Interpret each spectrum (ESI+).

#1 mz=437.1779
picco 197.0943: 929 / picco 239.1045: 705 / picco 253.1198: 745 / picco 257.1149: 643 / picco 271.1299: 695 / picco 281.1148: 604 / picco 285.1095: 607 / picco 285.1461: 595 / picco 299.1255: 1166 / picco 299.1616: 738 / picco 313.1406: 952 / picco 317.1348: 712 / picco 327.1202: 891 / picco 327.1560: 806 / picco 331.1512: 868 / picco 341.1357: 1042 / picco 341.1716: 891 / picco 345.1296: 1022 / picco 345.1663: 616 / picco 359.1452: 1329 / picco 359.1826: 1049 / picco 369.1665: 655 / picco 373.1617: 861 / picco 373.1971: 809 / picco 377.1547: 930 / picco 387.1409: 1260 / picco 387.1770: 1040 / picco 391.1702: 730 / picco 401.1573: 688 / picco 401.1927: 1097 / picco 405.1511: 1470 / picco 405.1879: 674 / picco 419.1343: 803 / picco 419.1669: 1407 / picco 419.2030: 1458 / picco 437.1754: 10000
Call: Fragment formulas: 419.1669 C22H27O8+, 405.1511 C21H25O8+, 359.1452 C20H23O6+. Likely formula C22H28O9 ([M+H]+, ion C22H29O9+). It comes off at 6.5 min.

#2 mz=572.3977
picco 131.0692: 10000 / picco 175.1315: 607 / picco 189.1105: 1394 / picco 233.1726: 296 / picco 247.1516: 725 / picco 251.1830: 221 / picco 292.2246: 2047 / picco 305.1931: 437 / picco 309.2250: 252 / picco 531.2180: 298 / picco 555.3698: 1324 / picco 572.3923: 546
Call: Fragment formulas: 555.3698 C27H55O11+, 292.2246 C18H30NO2+, 189.1105 C9H17O4+, 131.0692 C6H11O3+. Tentative composition C27H58NO11+. It comes off at 7.6 min.

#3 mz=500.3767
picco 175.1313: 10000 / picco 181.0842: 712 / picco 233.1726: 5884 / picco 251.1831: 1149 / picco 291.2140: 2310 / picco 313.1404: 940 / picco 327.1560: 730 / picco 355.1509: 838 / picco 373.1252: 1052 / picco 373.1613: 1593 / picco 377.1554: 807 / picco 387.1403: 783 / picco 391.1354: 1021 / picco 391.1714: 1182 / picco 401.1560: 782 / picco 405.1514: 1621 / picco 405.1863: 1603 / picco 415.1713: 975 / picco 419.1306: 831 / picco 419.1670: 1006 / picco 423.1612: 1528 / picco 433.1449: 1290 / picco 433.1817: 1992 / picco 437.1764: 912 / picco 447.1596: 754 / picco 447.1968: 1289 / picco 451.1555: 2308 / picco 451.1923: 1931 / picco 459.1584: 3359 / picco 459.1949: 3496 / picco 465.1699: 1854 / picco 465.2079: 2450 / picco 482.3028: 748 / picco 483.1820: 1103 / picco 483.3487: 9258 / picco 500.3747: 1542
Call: Assigned ions: 483.3487 C24H51O9+, 175.1313 C9H19O3+. Tentatively PPG (8), CC(O)COC(C)COC(C)COC(C)COC(C)COC(C)COC(C)COC(C)CO or a related isomer (C24H50O9, [M+NH4]+). It comes off at 6.9 min.

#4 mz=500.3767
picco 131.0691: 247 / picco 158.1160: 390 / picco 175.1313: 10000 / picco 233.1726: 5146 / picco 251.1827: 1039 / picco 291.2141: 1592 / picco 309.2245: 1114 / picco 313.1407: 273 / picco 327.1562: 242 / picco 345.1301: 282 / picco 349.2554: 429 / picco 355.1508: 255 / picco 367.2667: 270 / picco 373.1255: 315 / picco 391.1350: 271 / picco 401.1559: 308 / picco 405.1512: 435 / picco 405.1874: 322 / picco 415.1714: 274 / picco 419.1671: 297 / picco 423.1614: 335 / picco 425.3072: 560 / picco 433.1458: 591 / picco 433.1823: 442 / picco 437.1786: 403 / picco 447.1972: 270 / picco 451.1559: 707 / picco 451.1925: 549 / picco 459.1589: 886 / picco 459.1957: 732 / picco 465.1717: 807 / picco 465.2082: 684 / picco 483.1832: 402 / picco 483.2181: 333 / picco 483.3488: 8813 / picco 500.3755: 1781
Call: Fragments: 483.3488 C24H51O9+, 425.3072 C21H45O8+, 309.2245 C15H33O6+, 251.1827 C12H27O5+, 233.1726 C12H25O4+, 175.1313 C9H19O3+. Likely PPG (8), CC(O)COC(C)COC(C)COC(C)COC(C)COC(C)COC(C)COC(C)CO or a close isomer (C24H50O9, [M+NH4]+). It comes off at 6.7 min.
Candidates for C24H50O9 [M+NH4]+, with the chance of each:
- PPG (8), CC(O)COC(C)COC(C)COC(C)COC(C)COC(C)COC(C)COC(C)CO (14%)
- OCCCOCCCOCCCOCCCOCCCOCCCOCCCOCCCO (4%)
- not listed (82%)

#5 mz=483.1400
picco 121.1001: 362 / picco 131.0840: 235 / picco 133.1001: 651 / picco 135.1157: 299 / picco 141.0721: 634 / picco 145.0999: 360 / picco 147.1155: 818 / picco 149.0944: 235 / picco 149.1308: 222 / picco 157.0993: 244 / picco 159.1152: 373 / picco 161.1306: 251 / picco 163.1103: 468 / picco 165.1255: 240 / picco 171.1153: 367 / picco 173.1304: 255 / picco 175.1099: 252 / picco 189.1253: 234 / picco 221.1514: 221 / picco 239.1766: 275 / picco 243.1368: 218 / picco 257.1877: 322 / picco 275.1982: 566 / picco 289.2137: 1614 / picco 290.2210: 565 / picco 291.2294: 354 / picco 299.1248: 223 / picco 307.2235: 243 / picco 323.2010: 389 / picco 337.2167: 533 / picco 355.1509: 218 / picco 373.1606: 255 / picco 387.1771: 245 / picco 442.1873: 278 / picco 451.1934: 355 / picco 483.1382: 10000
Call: Low-mass fragments fit 171.1153 C13H15+, 163.1103 C11H15O+, 159.1152 C12H15+, 147.1155 C11H15+, 145.0999 C11H13+, 135.1157 C10H15+, 133.1001 C10H13+, 121.1001 C9H13+. It comes off at 7.5 min.

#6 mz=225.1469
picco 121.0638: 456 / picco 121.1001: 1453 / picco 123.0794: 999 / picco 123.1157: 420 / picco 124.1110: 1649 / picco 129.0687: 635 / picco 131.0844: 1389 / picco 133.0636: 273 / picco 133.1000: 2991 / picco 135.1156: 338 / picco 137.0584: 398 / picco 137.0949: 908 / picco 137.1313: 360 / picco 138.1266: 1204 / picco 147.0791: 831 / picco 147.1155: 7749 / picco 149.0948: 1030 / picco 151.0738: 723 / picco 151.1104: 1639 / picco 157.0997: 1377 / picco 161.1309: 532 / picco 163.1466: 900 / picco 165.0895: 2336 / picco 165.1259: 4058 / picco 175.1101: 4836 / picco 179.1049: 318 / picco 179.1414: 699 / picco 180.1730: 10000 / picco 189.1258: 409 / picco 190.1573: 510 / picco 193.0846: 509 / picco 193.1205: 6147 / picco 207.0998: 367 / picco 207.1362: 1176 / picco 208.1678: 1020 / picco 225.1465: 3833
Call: The ion is C13H21O3+. It comes off at 7.1 min.

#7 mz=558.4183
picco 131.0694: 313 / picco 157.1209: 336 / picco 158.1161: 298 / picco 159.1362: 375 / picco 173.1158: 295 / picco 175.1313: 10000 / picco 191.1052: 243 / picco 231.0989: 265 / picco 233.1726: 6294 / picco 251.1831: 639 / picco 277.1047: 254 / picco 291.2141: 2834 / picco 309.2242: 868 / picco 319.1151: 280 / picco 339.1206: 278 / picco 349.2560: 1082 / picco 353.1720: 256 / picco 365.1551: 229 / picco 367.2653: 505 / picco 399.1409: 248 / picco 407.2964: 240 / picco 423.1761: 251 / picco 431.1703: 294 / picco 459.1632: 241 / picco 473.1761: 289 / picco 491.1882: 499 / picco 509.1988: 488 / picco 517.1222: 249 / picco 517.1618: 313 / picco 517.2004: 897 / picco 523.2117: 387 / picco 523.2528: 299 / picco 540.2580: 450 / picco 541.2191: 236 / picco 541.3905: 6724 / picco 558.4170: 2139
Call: Fragment formulas: 541.3905 C27H57O10+, 291.2141 C15H31O5+, 233.1726 C12H25O4+, 175.1313 C9H19O3+. Tentative composition C27H60NO10+. It comes off at 7.4 min.

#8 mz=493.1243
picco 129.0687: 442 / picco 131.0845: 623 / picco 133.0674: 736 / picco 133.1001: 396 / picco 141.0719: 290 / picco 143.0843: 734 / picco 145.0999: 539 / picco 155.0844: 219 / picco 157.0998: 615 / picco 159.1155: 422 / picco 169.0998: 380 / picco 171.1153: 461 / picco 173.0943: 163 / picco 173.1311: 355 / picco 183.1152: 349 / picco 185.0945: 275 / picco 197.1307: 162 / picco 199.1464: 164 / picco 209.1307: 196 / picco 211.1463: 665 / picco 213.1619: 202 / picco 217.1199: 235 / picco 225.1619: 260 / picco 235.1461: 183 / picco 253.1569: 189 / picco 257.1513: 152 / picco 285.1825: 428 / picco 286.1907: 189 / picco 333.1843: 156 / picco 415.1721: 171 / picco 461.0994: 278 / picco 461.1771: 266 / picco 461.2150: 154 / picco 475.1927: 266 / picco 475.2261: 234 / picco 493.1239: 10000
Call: Tentative formulas, best first: C22H25N2O9S+, score 0.42. Low-mass fragments fit 171.1153 C13H15+, 159.1155 C12H15+, 157.0998 C12H13+, 145.0999 C11H13+, 143.0843 C11H11+, 133.1001 C10H13+, 131.0845 C10H11+, 129.0687 C10H9+. It comes off at 7.3 min.

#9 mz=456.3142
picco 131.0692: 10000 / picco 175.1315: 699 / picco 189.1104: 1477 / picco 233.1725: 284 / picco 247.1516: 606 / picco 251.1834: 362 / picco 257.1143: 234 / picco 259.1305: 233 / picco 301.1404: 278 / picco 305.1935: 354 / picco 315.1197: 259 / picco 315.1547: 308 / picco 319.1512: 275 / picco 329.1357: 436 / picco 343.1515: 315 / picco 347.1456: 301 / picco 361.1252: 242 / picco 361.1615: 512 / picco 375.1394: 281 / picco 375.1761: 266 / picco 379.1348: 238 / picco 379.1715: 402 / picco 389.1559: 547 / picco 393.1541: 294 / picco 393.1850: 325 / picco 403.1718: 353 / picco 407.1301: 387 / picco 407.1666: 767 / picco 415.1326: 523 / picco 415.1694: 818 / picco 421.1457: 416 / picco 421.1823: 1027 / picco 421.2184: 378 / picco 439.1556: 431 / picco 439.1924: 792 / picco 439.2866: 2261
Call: Fragment formulas: 439.2866 C21H43O9+, 247.1516 C12H23O5+, 189.1104 C9H17O4+, 175.1315 C9H19O3+, 131.0692 C6H11O3+. Likely formula C21H42O9 ([M+NH4]+, ion C21H46NO9+). It comes off at 6.3 min.

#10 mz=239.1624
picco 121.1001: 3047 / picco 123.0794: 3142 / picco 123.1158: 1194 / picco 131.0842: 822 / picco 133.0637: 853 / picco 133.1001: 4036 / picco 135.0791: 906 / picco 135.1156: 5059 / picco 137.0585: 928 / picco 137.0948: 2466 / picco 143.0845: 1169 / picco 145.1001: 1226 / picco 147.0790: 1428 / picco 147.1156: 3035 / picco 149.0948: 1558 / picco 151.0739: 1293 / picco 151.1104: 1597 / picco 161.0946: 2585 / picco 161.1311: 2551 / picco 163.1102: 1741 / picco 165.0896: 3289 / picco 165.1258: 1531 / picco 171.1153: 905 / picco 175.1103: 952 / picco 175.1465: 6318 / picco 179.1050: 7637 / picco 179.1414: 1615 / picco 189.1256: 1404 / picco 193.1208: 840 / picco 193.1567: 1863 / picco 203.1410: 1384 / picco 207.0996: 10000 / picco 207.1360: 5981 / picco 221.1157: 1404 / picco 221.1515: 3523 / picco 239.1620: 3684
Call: Fragments: 207.1360 C13H19O2+, 179.1050 C11H15O2+, 175.1465 C13H19+. The ion is C14H23O3+. It comes off at 7.5 min.

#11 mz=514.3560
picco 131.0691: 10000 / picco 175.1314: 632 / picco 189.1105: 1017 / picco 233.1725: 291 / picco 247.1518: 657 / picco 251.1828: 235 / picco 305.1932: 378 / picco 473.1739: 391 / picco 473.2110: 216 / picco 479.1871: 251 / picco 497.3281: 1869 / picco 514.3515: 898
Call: Peaks explained: 497.3281 C24H49O10+, 247.1518 C12H23O5+, 189.1105 C9H17O4+, 131.0691 C6H11O3+. Tentative composition C24H52NO10+. It comes off at 6.8 min.
Candidates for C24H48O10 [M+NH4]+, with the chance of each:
- CC(O)COC(C)COC(C)COC(C)COC(C)COC(C)COC(C)COC(C)C(=O)O (in silico) (12%)
- not listed (88%)

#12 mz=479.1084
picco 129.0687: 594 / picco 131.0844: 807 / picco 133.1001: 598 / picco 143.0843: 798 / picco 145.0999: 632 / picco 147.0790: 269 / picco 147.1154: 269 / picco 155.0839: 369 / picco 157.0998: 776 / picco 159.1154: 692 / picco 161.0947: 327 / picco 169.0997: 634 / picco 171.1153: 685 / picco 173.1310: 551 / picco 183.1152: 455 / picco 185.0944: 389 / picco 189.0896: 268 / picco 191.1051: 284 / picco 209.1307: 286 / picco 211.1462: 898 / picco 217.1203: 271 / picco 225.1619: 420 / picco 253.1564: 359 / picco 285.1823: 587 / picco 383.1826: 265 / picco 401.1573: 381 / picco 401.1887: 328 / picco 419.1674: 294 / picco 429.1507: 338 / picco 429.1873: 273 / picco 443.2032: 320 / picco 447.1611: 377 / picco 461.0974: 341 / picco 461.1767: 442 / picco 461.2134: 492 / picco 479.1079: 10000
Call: Tentative formulas, best first: C29H19O7+, score 0.64; C21H23N2O9S+, score 0.32. Under C29H19O7+: peaks explained: 461.0974 C29H17O6+, 129.0687 C10H9+. Precursor loses H2O to 461.0974. It comes off at 6.8 min.

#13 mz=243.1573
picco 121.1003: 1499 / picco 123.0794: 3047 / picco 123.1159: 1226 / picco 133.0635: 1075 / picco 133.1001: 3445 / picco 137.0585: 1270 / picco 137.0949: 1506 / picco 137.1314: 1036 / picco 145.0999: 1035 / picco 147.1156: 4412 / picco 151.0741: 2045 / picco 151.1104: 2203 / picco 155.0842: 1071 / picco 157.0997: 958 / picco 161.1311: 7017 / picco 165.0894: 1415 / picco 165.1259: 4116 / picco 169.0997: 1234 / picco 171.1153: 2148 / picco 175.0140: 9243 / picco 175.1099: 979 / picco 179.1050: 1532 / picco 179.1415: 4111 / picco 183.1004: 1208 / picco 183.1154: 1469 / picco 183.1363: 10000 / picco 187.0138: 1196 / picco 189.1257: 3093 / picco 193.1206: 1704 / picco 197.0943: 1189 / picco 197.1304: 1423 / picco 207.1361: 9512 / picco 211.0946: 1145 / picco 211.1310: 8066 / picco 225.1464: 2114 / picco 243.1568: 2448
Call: Assigned ions: 207.1361 C13H19O2+, 183.1363 C11H19O2+. Likely formula C13H22O4 ([M+H]+, ion C13H23O4+). It comes off at 6.4 min.

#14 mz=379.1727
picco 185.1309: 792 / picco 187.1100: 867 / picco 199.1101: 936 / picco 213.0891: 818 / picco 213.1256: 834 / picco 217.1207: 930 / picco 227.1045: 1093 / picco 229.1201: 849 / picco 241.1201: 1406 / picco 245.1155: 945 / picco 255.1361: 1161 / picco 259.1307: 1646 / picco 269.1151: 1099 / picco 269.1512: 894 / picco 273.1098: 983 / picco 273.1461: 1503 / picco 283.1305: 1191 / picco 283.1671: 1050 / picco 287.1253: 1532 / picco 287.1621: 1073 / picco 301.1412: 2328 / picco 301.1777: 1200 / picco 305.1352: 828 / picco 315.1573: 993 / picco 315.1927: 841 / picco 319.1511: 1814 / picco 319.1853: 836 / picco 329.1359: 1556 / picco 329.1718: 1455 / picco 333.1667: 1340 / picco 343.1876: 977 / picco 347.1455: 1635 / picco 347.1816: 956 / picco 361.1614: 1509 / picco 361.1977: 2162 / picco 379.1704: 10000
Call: Fragment formulas: 319.1511 C18H23O5+, 301.1412 C18H21O4+. Likely formula C20H26O7 ([M+H]+, ion C20H27O7+). It comes off at 7.4 min.
Candidates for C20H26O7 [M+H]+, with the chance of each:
- COC(=O)CC1OC(=O)C=C2C3(C)CCCC(C)(C(C)=O)C3C(O)C3OC213 (15%)
- COC1C2OC(=O)C(C2C(C)C)C2C3OC3C3(CC(C(C)=O)C(=O)O3)C12C (in silico) (3%)
- not listed (82%)

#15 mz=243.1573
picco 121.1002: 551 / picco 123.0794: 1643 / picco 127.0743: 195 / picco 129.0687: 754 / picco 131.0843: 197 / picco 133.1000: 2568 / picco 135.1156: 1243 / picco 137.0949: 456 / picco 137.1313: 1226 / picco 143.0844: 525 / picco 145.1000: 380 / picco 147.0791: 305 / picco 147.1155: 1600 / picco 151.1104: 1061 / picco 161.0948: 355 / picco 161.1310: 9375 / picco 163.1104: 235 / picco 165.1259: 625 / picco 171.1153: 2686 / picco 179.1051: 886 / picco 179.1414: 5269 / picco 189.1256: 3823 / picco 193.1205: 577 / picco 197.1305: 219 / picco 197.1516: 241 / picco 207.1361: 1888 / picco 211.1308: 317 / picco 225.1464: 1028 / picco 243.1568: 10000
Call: Fragments: 179.1414 C12H19O+, 161.1310 C12H17+. Likely formula C13H22O4 ([M+H]+, ion C13H23O4+). It comes off at 6.7 min.

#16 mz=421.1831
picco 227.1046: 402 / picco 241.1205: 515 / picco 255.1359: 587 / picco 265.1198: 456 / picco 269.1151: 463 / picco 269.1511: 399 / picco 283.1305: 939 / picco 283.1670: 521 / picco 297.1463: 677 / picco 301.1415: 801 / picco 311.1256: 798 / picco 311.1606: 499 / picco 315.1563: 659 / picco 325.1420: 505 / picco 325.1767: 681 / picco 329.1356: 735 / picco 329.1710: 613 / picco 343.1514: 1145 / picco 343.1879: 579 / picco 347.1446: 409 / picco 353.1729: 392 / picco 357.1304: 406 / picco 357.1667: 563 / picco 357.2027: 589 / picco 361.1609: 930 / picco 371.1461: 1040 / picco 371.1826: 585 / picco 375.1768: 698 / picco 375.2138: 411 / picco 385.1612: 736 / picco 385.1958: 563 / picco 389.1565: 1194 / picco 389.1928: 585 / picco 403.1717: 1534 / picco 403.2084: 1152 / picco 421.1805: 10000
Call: Fragments: 403.1717 C22H27O7+, 389.1565 C21H25O7+, 371.1461 C21H23O6+, 361.1609 C20H25O6+, 343.1514 C20H23O5+, 283.1305 C18H19O3+. Likely formula C22H28O8 ([M+H]+, ion C22H29O8+). It comes off at 7.0 min.

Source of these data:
Mass spectrometer: Orbitrap Fusion
Preparation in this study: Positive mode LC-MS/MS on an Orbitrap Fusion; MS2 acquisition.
Method: positive mode, MS2, Orbitrap Fusion
Dataset: DOM Interlab-LCMS 2021 - lab20
